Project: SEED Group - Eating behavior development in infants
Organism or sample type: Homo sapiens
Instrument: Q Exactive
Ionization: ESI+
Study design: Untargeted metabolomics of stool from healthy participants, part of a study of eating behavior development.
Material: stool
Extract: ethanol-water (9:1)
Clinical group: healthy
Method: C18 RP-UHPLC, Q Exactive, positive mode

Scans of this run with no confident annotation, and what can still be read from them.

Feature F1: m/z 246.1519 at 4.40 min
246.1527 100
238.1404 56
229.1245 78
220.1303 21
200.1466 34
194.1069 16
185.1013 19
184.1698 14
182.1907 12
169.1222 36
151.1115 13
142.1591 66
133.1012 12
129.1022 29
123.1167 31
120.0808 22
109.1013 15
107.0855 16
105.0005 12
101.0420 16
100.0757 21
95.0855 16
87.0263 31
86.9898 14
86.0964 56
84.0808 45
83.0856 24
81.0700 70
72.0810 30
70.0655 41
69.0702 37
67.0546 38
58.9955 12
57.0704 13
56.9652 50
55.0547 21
The ion is C12H24NO2S+. (p = 0.96).
Fragment ions: m/z 55.0547 C4H7+; m/z 57.0704 C4H9+; m/z 58.9955 C2H3S+; m/z 67.0546 C5H7+; m/z 69.0702 C5H9+; m/z 70.0655 C4H8N+; m/z 72.0810 C4H10N+; m/z 81.0700 C6H9+; m/z 83.0856 C6H11+; m/z 84.0808 C5H10N+; m/z 86.0964 C5H12N+; m/z 86.9898 C3H3OS+; m/z 87.0263 C4H7S+; m/z 95.0855 C7H11+; m/z 100.0757 C5H10NO+; m/z 101.0420 C5H9S+; m/z 105.0005 C3H5O2S+; m/z 107.0855 C8H11+; m/z 109.1013 C8H13+; m/z 120.0808 C8H10N+; m/z 123.1167 C9H15+; m/z 142.1591 C9H20N+; m/z 151.1115 C10H15O+ loss of C2H9NOS; m/z 169.1222 C10H17O2+ loss of C2H7NS; m/z 182.1907 C12H24N+ loss of O2S; m/z 184.1698 C11H22NO+ loss of CH2OS; m/z 200.1466 C11H22NS+ loss of CH2O2; m/z 246.1527 C12H24NO2S+ (precursor)

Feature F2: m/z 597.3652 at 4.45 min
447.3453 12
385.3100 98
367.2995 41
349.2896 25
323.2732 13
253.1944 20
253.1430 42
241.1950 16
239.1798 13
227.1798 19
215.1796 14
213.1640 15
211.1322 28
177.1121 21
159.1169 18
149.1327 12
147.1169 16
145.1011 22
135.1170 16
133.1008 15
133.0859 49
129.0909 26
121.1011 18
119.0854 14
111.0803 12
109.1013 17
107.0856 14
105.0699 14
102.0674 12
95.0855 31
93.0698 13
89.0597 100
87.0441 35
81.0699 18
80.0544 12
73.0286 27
Low-mass fragments fit 159.1169 C12H15+, 149.1327 C11H17+, 147.1169 C11H15+, 145.1011 C11H13+, 135.1170 C10H15+, 129.0909 C7H13O2+, 121.1011 C9H13+, 119.0854 C9H11+, 111.0803 C7H11O+, 109.1013 C8H13+, 107.0856 C8H11+, 105.0699 C8H9+, 95.0855 C7H11+, 93.0698 C7H9+, 89.0597 C4H9O2+, 87.0441 C4H7O2+, 81.0699 C6H9+, 73.0286 C3H5O2+. Possible markers: 89.0597 (polyethylene glycol unit).

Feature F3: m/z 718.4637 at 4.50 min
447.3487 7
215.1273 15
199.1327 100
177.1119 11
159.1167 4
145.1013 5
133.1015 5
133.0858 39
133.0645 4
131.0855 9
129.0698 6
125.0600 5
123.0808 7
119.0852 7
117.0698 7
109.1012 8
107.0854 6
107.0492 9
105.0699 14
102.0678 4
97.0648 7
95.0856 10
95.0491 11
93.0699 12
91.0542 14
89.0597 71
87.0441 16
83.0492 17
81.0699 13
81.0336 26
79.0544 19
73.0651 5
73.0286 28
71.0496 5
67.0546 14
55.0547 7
Candidate ion formulas, none certain: C37H69NO10P+, score 0.69; C39H64N3O9+, score 0.09. Under C37H69NO10P+: fragments: 215.1273 C11H19O4+, 199.1327 C11H19O3+, 159.1167 C12H15+, 145.1013 C11H13+, 133.0645 C9H9O+, 131.0855 C10H11+, 129.0698 C10H9+, 125.0600 C7H9O2+, 123.0808 C8H11O+, 119.0852 C9H11+, 117.0698 C9H9+, 109.1012 C8H13+, 107.0854 C8H11+, 107.0492 C7H7O+, 105.0699 C8H9+, 97.0648 C6H9O+, 95.0856 C7H11+, 95.0491 C6H7O+, 93.0699 C7H9+, 91.0542 C7H7+, 87.0441 C4H7O2+, 83.0492 C5H7O+, 81.0699 C6H9+, 81.0336 C5H5O+, 79.0544 C6H7+, 73.0651 C4H9O+, 73.0286 C3H5O2+, 71.0496 C4H7O+, 67.0546 C5H7+, 55.0547 C4H7+.

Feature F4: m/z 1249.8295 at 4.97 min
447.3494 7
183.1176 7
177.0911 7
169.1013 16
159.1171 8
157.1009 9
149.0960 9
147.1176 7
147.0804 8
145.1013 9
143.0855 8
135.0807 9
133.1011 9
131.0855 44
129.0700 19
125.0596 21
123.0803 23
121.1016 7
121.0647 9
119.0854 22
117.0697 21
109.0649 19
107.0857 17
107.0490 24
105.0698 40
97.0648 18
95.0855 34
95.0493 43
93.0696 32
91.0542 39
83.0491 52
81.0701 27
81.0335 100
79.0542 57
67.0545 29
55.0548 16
Low-mass fragments fit 169.1013 C13H13+, 159.1171 C12H15+, 157.1009 C12H13+, 149.0960 C10H13O+, 145.1013 C11H13+, 143.0855 C11H11+, 135.0807 C9H11O+, 131.0855 C10H11+, 129.0700 C10H9+, 125.0596 C7H9O2+, 123.0803 C8H11O+, 121.1016 C9H13+, 121.0647 C8H9O+, 119.0854 C9H11+, 117.0697 C9H9+, 109.0649 C7H9O+, 107.0857 C8H11+, 107.0490 C7H7O+, 105.0698 C8H9+, 97.0648 C6H9O+, 95.0855 C7H11+, 95.0493 C6H7O+, 93.0696 C7H9+, 91.0542 C7H7+, 83.0491 C5H7O+, 81.0701 C6H9+, 81.0335 C5H5O+, 79.0542 C6H7+, 67.0545 C5H7+, 55.0548 C4H7+. Possible markers: 91.0542 (benzyl or tropylium).

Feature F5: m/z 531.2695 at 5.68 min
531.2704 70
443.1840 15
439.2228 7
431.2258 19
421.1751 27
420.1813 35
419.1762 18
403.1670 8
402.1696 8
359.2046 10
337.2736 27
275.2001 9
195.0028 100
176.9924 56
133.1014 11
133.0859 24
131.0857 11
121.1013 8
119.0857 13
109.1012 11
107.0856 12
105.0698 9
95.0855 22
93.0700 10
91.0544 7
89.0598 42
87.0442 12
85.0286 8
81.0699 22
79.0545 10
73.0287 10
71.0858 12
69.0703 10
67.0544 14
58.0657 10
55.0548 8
Low-mass fragments fit 131.0857 C10H11+, 121.1013 C9H13+, 119.0857 C9H11+, 109.1012 C8H13+, 107.0856 C8H11+, 105.0698 C8H9+, 95.0855 C7H11+, 93.0700 C7H9+, 91.0544 C7H7+, 89.0598 C4H9O2+, 87.0442 C4H7O2+, 85.0286 C4H5O2+, 81.0699 C6H9+, 79.0545 C6H7+, 73.0287 C3H5O2+, 71.0858 C5H11+, 69.0703 C5H9+, 67.0544 C5H7+, 58.0657 C3H8N+, 55.0548 C4H7+. Possible markers: 89.0598 (polyethylene glycol unit).

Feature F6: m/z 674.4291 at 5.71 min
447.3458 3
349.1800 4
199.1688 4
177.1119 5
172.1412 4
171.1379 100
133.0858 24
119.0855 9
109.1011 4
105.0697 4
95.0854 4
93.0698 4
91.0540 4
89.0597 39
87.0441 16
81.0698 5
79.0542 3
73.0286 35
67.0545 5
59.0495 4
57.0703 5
Candidate ion formulas, none certain: C35H64NO9S+, score 0.74. Under C35H64NO9S+: fragment formulas: 199.1688 C12H23O2+, 171.1379 C10H19O2+, 119.0855 C9H11+, 109.1011 C8H13+, 87.0441 C4H7O2+, 81.0698 C6H9+, 73.0286 C3H5O2+, 67.0545 C5H7+, 57.0703 C4H9+.

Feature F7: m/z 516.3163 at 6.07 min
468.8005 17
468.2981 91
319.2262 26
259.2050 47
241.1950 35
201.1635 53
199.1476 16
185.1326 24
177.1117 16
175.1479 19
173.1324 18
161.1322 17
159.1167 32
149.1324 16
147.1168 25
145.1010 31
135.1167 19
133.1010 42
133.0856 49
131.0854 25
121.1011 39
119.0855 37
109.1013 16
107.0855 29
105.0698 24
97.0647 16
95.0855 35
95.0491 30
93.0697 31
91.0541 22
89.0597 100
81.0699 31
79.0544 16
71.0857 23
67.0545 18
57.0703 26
Ion formula probably C26H46NO9+. (p = 0.79).
Fragment ions: m/z 57.0703 C4H9+; m/z 67.0545 C5H7+; m/z 71.0857 C5H11+; m/z 79.0544 C6H7+; m/z 81.0699 C6H9+; m/z 89.0597 C4H9O2+; m/z 91.0541 C7H7+; m/z 93.0697 C7H9+; m/z 95.0491 C6H7O+; m/z 95.0855 C7H11+; m/z 97.0647 C6H9O+; m/z 105.0698 C8H9+; m/z 107.0855 C8H11+; m/z 109.1013 C8H13+; m/z 119.0855 C9H11+; m/z 121.1011 C9H13+; m/z 131.0854 C10H11+; m/z 135.1167 C10H15+; m/z 145.1010 C11H13+; m/z 147.1168 C11H15+; m/z 149.1324 C11H17+; m/z 159.1167 C12H15+; m/z 161.1322 C12H17+; m/z 173.1324 C13H17+; m/z 175.1479 C13H19+; m/z 177.1117 C8H17O4+; m/z 185.1326 C14H17+; m/z 199.1476 C15H19+; m/z 201.1635 C15H21+; m/z 241.1950 C18H25+; m/z 259.2050 C18H27O+; m/z 319.2262 C20H31O3+

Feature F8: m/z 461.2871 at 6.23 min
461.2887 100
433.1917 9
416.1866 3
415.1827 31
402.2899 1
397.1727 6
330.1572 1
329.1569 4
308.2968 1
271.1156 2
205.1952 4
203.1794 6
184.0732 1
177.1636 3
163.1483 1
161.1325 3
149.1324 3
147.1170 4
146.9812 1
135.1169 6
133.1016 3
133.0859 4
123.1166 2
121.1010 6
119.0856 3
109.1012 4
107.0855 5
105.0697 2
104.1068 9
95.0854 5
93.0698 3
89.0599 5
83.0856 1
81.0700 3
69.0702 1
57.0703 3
Ion formula probably C22H46KO7+. Another ion of the same compound would help confirm this.

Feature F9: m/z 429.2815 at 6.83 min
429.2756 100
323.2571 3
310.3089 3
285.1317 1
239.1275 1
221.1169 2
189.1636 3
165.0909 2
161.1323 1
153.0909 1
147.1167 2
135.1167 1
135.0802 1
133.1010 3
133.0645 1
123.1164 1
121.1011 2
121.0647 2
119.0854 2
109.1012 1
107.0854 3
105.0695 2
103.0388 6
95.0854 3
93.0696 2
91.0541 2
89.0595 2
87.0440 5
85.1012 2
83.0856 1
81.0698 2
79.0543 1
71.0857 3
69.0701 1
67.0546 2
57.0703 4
Low-mass fragments fit 161.1323 C12H17+, 147.1167 C11H15+, 135.1167 C10H15+, 135.0802 C9H11O+, 123.1164 C9H15+, 121.1011 C9H13+, 121.0647 C8H9O+, 119.0854 C9H11+, 109.1012 C8H13+, 107.0854 C8H11+, 105.0695 C8H9+, 103.0388 C4H7O3+, 95.0854 C7H11+, 93.0696 C7H9+, 91.0541 C7H7+, 89.0595 C4H9O2+, 87.0440 C4H7O2+, 85.1012 C6H13+, 83.0856 C6H11+, 81.0698 C6H9+, 79.0543 C6H7+, 71.0857 C5H11+, 69.0701 C5H9+, 67.0546 C5H7+, 57.0703 C4H9+. Possible markers: 91.0541 (benzyl or tropylium), 89.0595 (polyethylene glycol unit). Candidate ion formulas, none certain: C21H42NaO7+, score 0.19.

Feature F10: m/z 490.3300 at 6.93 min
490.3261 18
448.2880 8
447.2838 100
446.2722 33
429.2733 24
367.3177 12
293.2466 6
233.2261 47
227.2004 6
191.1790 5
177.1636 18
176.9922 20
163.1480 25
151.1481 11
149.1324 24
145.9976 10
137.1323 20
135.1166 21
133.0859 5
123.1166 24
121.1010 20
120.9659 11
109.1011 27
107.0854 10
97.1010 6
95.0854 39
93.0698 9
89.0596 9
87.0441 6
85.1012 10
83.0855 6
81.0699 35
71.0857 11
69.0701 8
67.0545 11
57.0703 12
Low-mass fragments fit 163.1480 C12H19+, 151.1481 C11H19+, 149.1324 C11H17+, 137.1323 C10H17+, 135.1166 C10H15+, 123.1166 C9H15+, 121.1010 C9H13+, 109.1011 C8H13+, 107.0854 C8H11+, 97.1010 C7H13+, 95.0854 C7H11+, 93.0698 C7H9+, 89.0596 C4H9O2+, 87.0441 C4H7O2+, 85.1012 C6H13+, 83.0855 C6H11+, 81.0699 C6H9+, 71.0857 C5H11+, 69.0701 C5H9+, 67.0545 C5H7+, 57.0703 C4H9+.

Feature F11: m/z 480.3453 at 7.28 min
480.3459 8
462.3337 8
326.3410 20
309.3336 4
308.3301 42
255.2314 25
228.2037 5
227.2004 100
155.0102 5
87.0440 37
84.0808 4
A weak lead: LPE O-19:1, C24H50NO6P, [M+H]+. (p = 0.58).
Fragment ions: m/z 84.0808 C5H10N+; m/z 87.0440 C4H7O2+; m/z 155.0102 C3H8O5P+; m/z 227.2004 C14H27O2+; m/z 255.2314 C16H31O2+; m/z 308.3301 C21H42N+; m/z 326.3410 C21H44NO+; m/z 462.3337 C24H49NO5P+ loss of H2O; m/z 480.3459 C24H51NO6P+ (precursor)

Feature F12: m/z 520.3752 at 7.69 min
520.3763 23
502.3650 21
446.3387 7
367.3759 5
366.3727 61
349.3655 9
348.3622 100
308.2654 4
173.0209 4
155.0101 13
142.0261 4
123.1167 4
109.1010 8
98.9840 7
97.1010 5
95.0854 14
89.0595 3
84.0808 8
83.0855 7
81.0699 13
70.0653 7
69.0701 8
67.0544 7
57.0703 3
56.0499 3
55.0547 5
Likely the lipid LPC O-19:2 (C27H54NO6P, [M+H]+). (p = 0.75).
Fragment ions: m/z 55.0547 C4H7+; m/z 67.0544 C5H7+; m/z 69.0701 C5H9+; m/z 70.0653 C4H8N+; m/z 81.0699 C6H9+; m/z 83.0855 C6H11+; m/z 84.0808 C5H10N+; m/z 95.0854 C7H11+; m/z 97.1010 C7H13+; m/z 98.9840 H4O4P+; m/z 109.1010 C8H13+; m/z 123.1167 C9H15+; m/z 155.0101 C3H8O5P+; m/z 348.3622 C24H46N+; m/z 366.3727 C24H48NO+; m/z 446.3387 C24H49NO4P+ loss of C3H6O2; m/z 502.3650 C27H53NO5P+ loss of H2O; m/z 520.3763 C27H55NO6P+ (precursor)

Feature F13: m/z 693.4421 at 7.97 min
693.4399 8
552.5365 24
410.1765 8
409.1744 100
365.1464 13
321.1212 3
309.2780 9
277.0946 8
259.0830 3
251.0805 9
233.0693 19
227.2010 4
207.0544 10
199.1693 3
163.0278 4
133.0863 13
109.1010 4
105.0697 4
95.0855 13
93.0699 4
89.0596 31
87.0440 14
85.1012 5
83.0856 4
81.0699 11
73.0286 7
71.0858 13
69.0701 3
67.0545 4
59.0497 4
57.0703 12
Low-mass fragments fit 95.0855 C7H11+, 89.0596 C4H9O2+, 87.0440 C4H7O2+, 81.0699 C6H9+, 73.0286 C3H5O2+, 71.0858 C5H11+, 57.0703 C4H9+. Possible markers: 89.0596 (polyethylene glycol unit).
